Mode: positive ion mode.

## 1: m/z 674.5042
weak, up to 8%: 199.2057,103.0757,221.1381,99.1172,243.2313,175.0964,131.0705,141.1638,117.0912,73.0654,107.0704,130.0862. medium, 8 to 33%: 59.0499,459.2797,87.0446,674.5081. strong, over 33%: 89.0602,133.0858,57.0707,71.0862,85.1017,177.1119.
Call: Tentatively CCCCCCCCCCCOCCOCCOCCOCCOCCOCCOCCOCCOCCOCCOCCO or a related isomer (C33H68O12, [M+NH4]+). Class: Organooxygen compounds. Energy setting: 27.5.
Chance of each structure for C33H68O12 [M+NH4]+: CCCCCCCCCCCOCCOCCOCCOCCOCCOCCOCCOCCOCCOCCOCCO (0.64) | other (0.36)
Peak formulas, by exact mass: 57.0707 C4H9+ | 59.0499 C3H7O+ | 71.0862 C5H11+ | 73.0654 C4H9O+ | 85.1017 C6H13+ | 87.0446 C4H7O2+ | 89.0602 C4H9O2+ | 99.1172 C7H15+ | 103.0757 C5H11O2+ | 107.0704 C4H11O3+ | 117.0912 C6H13O2+ | 131.0705 C6H11O3+ | 133.0858 C6H13O3+ | 141.1638 C10H21+ | 175.0964 C8H15O4+ | 177.1119 C8H17O4+ | 199.2057 C13H27O+ | 221.1381 C10H21O5+ | 243.2313 C15H31O2+ | 459.2797 C20H43O11+ | 674.5081 precursor

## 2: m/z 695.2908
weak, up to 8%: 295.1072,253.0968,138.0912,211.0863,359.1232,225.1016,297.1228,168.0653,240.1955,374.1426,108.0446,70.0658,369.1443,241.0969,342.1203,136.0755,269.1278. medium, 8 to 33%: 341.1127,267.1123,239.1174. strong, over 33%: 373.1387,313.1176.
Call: Ion C35H43N4O11+, likely [M+H]+ of C35H42N4O11; structure open. Class: Tetrapyrroles and derivatives. Energy setting: 27.5.
Peak formulas, by exact mass: 138.0912 C8H12NO+ | 168.0653 C8H10NO3+ | 211.0863 C13H11N2O+ | 225.1016 C14H13N2O+ | 239.1174 C15H15N2O+ | 240.1955 C14H26NO2+ | 253.0968 C15H13N2O2+ | 267.1123 C16H15N2O2+ | 295.1072 C17H15N2O3+ | 297.1228 C17H17N2O3+ | 313.1176 C17H17N2O4+ | 341.1127 C18H17N2O5+ | 359.1232 C18H19N2O6+ | 373.1387 C19H21N2O6+

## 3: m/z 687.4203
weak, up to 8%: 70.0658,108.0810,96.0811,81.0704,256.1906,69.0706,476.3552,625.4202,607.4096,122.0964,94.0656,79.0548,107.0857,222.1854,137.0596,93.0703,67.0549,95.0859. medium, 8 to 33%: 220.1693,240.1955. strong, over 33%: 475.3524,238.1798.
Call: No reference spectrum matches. Tentative formulas, best first: C38H59N2O9+ (100% of fragment height). Low-mass fragments fit 108.0810 C7H10N+, 70.0658 C4H8N+. Energy setting: 27.5.

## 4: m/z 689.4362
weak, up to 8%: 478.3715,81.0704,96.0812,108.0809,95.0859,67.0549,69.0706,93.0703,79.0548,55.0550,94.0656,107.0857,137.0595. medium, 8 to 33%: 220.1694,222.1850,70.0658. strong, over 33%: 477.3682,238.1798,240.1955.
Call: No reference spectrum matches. Tentative formulas, best first: C38H61N2O9+ (96% of fragment height). Low-mass fragments fit 70.0658 C4H8N+. Energy setting: 27.5.

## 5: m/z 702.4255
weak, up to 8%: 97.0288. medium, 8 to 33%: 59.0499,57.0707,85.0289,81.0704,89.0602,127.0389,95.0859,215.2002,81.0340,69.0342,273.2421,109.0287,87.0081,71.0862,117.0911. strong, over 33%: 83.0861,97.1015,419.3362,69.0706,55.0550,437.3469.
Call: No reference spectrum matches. Tentative formulas, best first: C32H64NO15+ (100% of fragment height). If right, neutral C32H60O15, [M+NH4]+. If C32H64NO15+: main product ions: 437.3469 C23H49O7+, 419.3362 C23H47O6+, 273.2421 C16H33O3+, 215.2002 C13H27O2+, 127.0389 C6H7O3+, 117.0911 C6H13O2+, 109.0287 C6H5O2+, 97.1015 C7H13+, 97.0288 C5H5O2+, 95.0859 C7H11+, 89.0602 C4H9O2+, 87.0081 C3H3O3+, 85.0289 C4H5O2+, 83.0861 C6H11+, 81.0704 C6H9+, 81.0340 C5H5O+, 71.0862 C5H11+, 69.0706 C5H9+, 69.0342 C4H5O+, 59.0499 C3H7O+, 57.0707 C4H9+, 55.0550 C4H7+. Energy setting: 27.5.

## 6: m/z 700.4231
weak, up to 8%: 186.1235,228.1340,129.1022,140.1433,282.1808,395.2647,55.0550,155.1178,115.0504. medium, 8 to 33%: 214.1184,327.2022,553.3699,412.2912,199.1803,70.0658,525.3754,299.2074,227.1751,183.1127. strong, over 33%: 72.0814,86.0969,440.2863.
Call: Tentative composition C32H58N7O10+. Energy setting: 27.5.
Peak formulas, by exact mass: 55.0550 C4H7+ | 70.0658 C4H8N+ | 72.0814 C4H10N+ | 86.0969 C5H12N+ | 115.0504 C4H7N2O2+ | 129.1022 C6H13N2O+ | 140.1433 C9H18N+ | 155.1178 C8H15N2O+ | 183.1127 C9H15N2O2+ | 186.1235 C8H16N3O2+ | 199.1803 C11H23N2O+ | 214.1184 C9H16N3O3+ | 227.1751 C12H23N2O2+ | 228.1340 C10H18N3O3+ | 282.1808 C14H24N3O3+ | 299.2074 C14H27N4O3+

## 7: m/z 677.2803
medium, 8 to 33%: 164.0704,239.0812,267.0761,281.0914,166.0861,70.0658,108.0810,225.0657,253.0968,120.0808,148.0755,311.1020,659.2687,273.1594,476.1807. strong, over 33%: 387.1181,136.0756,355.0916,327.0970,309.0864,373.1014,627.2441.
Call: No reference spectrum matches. Tentative formulas, best first: C35H41N4O10+ (100% of fragment height). Low-mass fragments fit 120.0808 C8H10N+, 108.0810 C7H10N+, 70.0658 C4H8N+. Energy setting: 27.5.

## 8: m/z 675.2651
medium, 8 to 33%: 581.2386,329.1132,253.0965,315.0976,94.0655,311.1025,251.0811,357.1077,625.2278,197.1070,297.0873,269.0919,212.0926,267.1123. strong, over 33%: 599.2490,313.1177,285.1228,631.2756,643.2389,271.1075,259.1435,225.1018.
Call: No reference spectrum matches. Formula: undetermined. Neutral losses: CH4O to 643.2389, CO2 to 631.2756. Low-mass fragments fit 94.0655 C6H8N+. Energy setting: 27.5.

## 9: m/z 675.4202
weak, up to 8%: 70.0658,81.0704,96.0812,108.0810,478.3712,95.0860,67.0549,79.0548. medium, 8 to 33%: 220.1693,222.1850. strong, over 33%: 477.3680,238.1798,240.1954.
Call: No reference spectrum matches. Tentative formulas, best first: C37H59N2O9+ (97% of fragment height). Low-mass fragments fit 70.0658 C4H8N+. Energy setting: 27.5.

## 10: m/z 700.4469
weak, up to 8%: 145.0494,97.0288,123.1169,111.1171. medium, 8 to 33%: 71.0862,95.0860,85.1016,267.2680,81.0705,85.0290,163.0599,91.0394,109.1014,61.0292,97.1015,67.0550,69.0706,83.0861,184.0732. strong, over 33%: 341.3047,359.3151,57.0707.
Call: Tentative composition C33H66NO14+. Energy setting: 27.5.
Peak formulas, by exact mass: 57.0707 C4H9+ | 61.0292 C2H5O2+ | 67.0550 C5H7+ | 69.0706 C5H9+ | 71.0862 C5H11+ | 81.0705 C6H9+ | 83.0861 C6H11+ | 85.0290 C4H5O2+ | 85.1016 C6H13+ | 91.0394 C3H7O3+ | 95.0860 C7H11+ | 97.0288 C5H5O2+ | 97.1015 C7H13+ | 109.1014 C8H13+ | 111.1171 C8H15+ | 123.1169 C9H15+ | 145.0494 C6H9O4+ | 163.0599 C6H11O5+ | 267.2680 C18H35O+ | 341.3047 C21H41O3+ | 359.3151 C21H43O4+

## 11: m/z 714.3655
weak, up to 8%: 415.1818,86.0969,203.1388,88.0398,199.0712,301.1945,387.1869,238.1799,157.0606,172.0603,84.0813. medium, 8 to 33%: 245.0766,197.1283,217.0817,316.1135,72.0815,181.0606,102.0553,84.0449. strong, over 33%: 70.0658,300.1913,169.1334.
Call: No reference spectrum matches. Formula: undetermined. Low-mass fragments fit 102.0553 C4H8NO2+, 88.0398 C3H6NO2+, 86.0969 C5H12N+, 84.0449 C4H6NO+, 72.0815 C4H10N+, 70.0658 C4H8N+. Energy setting: 27.5.

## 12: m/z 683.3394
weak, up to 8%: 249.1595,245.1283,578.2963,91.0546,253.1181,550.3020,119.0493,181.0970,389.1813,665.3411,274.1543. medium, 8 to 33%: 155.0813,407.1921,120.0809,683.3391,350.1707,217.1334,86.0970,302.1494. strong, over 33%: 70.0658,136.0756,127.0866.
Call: Ion C34H47N6O9+, likely [M+H]+ of C34H46N6O9; structure open. Energy setting: 27.5.
Chance of each structure for C34H46N6O9 [M+H]+: NCCCCC(N)C(=O)NC(Cc1ccc(O)cc1)C(=O)NC(CCC(=O)O)C(=O)N1CCCC1C(=O)NC(Cc1ccccc1)C(=O)O (0.07) | CCC(C)C(NC(=O)C(N)Cc1ccc(O)cc1)C(=O)NCC(=O)N1CCCC1C(=O)NC(Cc1ccc(O)cc1)C(=O)NC(C)C(=O)O (in silico) (0.04) | CC(C)C(NC(=O)C(Cc1ccc(O)cc1)NC(=O)C(NC(=O)C(N)Cc1ccccc1)C(C)O)C(=O)N1CCCC1C(=O)NCC(=O)O (0.03) | other (0.86)
Peak formulas, by exact mass: 70.0658 C4H8N+ | 86.0970 C5H12N+ | 91.0546 C7H7+ | 120.0809 C8H10N+ | 127.0866 C6H11N2O+ | 136.0756 C8H10NO+ | 155.0813 C7H11N2O2+ | 217.1334 C13H17N2O+ | 245.1283 C14H17N2O2+ | 249.1595 C14H21N2O2+ | 253.1181 C12H17N2O4+ | 302.1494 C16H20N3O3+ | 350.1707 C17H24N3O5+ | 407.1921 C19H27N4O6+ | 578.2963 C31H40N5O6+ | 683.3391 precursor

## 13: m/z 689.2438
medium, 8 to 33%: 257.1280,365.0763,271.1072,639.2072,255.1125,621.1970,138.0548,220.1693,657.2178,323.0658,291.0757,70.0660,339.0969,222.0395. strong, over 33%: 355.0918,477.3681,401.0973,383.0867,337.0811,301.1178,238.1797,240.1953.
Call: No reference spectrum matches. Formula: undetermined. Neutral losses: CH4O to 657.2178. Low-mass fragments fit 70.0660 C4H8N+. Energy setting: 27.5.

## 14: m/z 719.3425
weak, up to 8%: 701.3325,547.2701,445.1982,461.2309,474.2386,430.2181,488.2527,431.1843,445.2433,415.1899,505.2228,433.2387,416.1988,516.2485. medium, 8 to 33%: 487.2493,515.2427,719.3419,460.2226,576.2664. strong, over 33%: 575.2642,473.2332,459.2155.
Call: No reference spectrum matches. Tentative formulas, best first: C42H47N4O7+ (100% of fragment height). Energy setting: 27.5.

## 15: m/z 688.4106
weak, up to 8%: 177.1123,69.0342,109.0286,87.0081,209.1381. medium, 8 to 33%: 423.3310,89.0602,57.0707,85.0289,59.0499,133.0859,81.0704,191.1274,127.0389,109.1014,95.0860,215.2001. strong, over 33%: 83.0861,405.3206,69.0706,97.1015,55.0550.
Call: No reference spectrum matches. Tentative formulas, best first: C31H62NO15+ (100% of fragment height). If right, neutral C31H58O15, [M+NH4]+. If C31H62NO15+: main product ions: 423.3310 C22H47O7+, 405.3206 C22H45O6+, 215.2001 C13H27O2+, 209.1381 C9H21O5+, 191.1274 C9H19O4+, 177.1123 C8H17O4+, 133.0859 C6H13O3+, 127.0389 C6H7O3+, 109.1014 C8H13+, 109.0286 C6H5O2+, 97.1015 C7H13+, 95.0860 C7H11+, 89.0602 C4H9O2+, 87.0081 C3H3O3+, 85.0289 C4H5O2+, 83.0861 C6H11+, 81.0704 C6H9+, 69.0706 C5H9+, 69.0342 C4H5O+, 59.0499 C3H7O+, 57.0707 C4H9+, 55.0550 C4H7+. Energy setting: 27.5.

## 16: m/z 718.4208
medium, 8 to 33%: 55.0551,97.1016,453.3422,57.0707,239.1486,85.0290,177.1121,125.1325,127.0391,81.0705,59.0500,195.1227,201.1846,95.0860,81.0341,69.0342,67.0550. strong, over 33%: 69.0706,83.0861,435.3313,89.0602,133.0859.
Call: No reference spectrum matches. Tentative formulas, best first: C32H64NO16+ (100% of fragment height). If right, neutral C32H60O16, [M+NH4]+. If C32H64NO16+: fragments: 453.3422 C23H49O8+, 435.3313 C23H47O7+, 239.1486 C10H23O6+, 201.1846 C12H25O2+, 195.1227 C8H19O5+, 177.1121 C8H17O4+, 133.0859 C6H13O3+, 127.0391 C6H7O3+, 125.1325 C9H17+, 97.1016 C7H13+, 95.0860 C7H11+, 89.0602 C4H9O2+, 85.0290 C4H5O2+, 83.0861 C6H11+, 81.0705 C6H9+, 81.0341 C5H5O+, 69.0706 C5H9+, 69.0342 C4H5O+, 67.0550 C5H7+, 59.0500 C3H7O+, 57.0707 C4H9+, 55.0551 C4H7+. Energy setting: 27.5.

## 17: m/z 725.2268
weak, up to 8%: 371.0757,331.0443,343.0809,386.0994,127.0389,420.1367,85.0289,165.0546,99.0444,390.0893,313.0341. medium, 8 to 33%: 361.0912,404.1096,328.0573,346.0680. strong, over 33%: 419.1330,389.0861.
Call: Tentatively Natsudaidain 3-(4-O-3-hydroxy-3-methylglutaroylglucoside), COc1ccc(-c2oc3c(OC)c(OC)c(OC)c(OC)c3c(=O)c2OC2OC(CO)C(OC(=O)CC(C)(O)CC(=O)O)C(O)C2O)cc1OC or a related isomer (C33H40O18, [M+H]+). Class: Flavonoids. Energy setting: 27.5.
Chance of each structure for C33H40O18 [M+H]+: Natsudaidain 3-(4-O-3-hydroxy-3-methylglutaroylglucoside), COc1ccc(-c2oc3c(OC)c(OC)c(OC)c(OC)c3c(=O)c2OC2OC(CO)C(OC(=O)CC(C)(O)CC(=O)O)C(O)C2O)cc1OC (0.43) | COc1ccc(-c2oc3c(OC)c(OC)c(OC)c(OC)c3c(=O)c2OC2OC(COC(=O)CC(C)(O)CC(=O)O)C(O)C(O)C2O)cc1OC (0.36) | other (0.21)
Peak formulas, by exact mass: 331.0443 C16H11O8+ | 361.0912 C18H17O8+ | 371.0757 C19H15O8+ | 389.0861 C19H17O9+ | 404.1096 C20H20O9+• | 419.1330 C21H23O9+

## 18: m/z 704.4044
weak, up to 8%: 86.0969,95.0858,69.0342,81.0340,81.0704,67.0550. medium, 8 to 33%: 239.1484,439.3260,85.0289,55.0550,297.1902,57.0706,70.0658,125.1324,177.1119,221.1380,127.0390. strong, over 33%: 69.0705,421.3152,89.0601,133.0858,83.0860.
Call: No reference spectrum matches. Tentative formulas, best first: C31H62NO16+ (100% of fragment height). Low-mass fragments fit 125.1324 C9H17+, 95.0858 C7H11+, 89.0601 C4H9O2+, 86.0969 C5H12N+, 85.0289 C4H5O2+, 83.0860 C6H11+, 81.0704 C6H9+, 81.0340 C5H5O+, 70.0658 C4H8N+, 69.0705 C5H9+, 69.0342 C4H5O+, 67.0550 C5H7+, 57.0706 C4H9+, 55.0550 C4H7+. Energy setting: 27.5.

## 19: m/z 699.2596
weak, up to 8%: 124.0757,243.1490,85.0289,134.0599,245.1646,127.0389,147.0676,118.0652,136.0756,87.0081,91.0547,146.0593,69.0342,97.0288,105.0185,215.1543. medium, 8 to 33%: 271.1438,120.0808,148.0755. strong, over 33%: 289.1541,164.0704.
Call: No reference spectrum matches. Tentative formulas, best first: C31H43N2O16+ (97% of fragment height). Low-mass fragments fit 120.0808 C8H10N+, 85.0289 C4H5O2+. Energy setting: 27.5.

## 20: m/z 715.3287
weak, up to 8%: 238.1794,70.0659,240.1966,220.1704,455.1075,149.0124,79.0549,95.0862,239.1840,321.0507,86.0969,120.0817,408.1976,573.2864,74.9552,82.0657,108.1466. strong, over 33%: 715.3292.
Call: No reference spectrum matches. Formula: undetermined. Low-mass fragments fit 120.0817 C8H10N+, 95.0862 C7H11+, 86.0969 C5H12N+, 82.0657 C5H8N+, 79.0549 C6H7+, 70.0659 C4H8N+. Energy setting: 27.5.

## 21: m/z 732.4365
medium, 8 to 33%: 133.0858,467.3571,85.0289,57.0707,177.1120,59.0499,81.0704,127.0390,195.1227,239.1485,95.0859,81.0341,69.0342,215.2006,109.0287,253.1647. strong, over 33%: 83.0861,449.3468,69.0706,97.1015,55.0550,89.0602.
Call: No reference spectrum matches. Tentative formulas, best first: C33H66NO16+ (100% of fragment height). If right, neutral C33H62O16, [M+NH4]+. If C33H66NO16+: main product ions: 467.3571 C24H51O8+, 449.3468 C24H49O7+, 253.1647 C11H25O6+, 239.1485 C10H23O6+, 215.2006 C13H27O2+, 195.1227 C8H19O5+, 177.1120 C8H17O4+, 133.0858 C6H13O3+, 127.0390 C6H7O3+, 109.0287 C6H5O2+, 97.1015 C7H13+, 95.0859 C7H11+, 89.0602 C4H9O2+, 85.0289 C4H5O2+, 83.0861 C6H11+, 81.0704 C6H9+, 81.0341 C5H5O+, 69.0706 C5H9+, 69.0342 C4H5O+, 59.0499 C3H7O+, 57.0707 C4H9+, 55.0550 C4H7+. Energy setting: 27.5.

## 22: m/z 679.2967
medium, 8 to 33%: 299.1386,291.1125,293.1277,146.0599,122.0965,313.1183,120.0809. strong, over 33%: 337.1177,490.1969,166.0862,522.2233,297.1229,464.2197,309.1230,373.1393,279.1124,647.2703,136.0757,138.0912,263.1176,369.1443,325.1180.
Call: [M+H]+ of C35H42N4O10; best candidate, uncertain: Hv-NCC-1, COC(=O)C1C(=O)c2c([nH]c(Cc3[nH]c(C=O)c(C)c3CCO)c2C)C1c1[nH]c(CC2NC(=O)C(C(O)CO)=C2C)c(C)c1CCC(=O)O. Class: Tetrapyrroles and derivatives. Energy setting: 27.5.
Chance of each structure for C35H42N4O10 [M+H]+: Hv-NCC-1, COC(=O)C1C(=O)c2c([nH]c(Cc3[nH]c(C=O)c(C)c3CCO)c2C)C1c1[nH]c(CC2NC(=O)C(C(O)CO)=C2C)c(C)c1CCC(=O)O (0.56) | other (0.44)
Peak formulas, by exact mass: 120.0809 C8H10N+ | 122.0965 C8H12N+ | 136.0757 C8H10NO+ | 138.0912 C8H12NO+ | 146.0599 C9H8NO+ | 166.0862 C9H12NO2+ | 263.1176 C17H15N2O+ | 279.1124 C17H15N2O2+ | 291.1125 C18H15N2O2+ | 293.1277 C18H17N2O2+ | 297.1229 C17H17N2O3+ | 299.1386 C17H19N2O3+ | 309.1230 C18H17N2O3+ | 313.1183 C17H17N2O4+ | 325.1180 C18H17N2O4+ | 337.1177 C19H17N2O4+ | 369.1443 C20H21N2O5+ | 373.1393 C19H21N2O6+ | 464.2197 C26H30N3O5+ | 490.1969 C27H28N3O6+ | 522.2233 C28H32N3O7+ | 647.2703 C34H39N4O9+

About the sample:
Species named by the depositors: Carica papaya
Acquired on: Q Exactive
Dataset: Reference metabolome of Carica papaya, several tissues, redundant spectra removed
